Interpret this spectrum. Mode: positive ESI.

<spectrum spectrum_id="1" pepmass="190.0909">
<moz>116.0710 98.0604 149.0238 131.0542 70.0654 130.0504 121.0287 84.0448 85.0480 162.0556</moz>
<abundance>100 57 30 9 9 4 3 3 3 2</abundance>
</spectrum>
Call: [M+H]+ of C7H12N2O4; best candidate, uncertain: Aceglutamide, CC(=O)NC(CCC(N)=O)C(=O)O. Likely class: Carboxylic acids and derivatives. The selected precursor is its M+1 isotope peak. The spectrum may be mixed. Retention time: 6.3 min. Collision energy 40.

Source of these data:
MS platform: Thermo Q Exactive HF-X Orbitrap
Method: positive ion data-dependent MS/MS
Run type: pooled QC
Sample: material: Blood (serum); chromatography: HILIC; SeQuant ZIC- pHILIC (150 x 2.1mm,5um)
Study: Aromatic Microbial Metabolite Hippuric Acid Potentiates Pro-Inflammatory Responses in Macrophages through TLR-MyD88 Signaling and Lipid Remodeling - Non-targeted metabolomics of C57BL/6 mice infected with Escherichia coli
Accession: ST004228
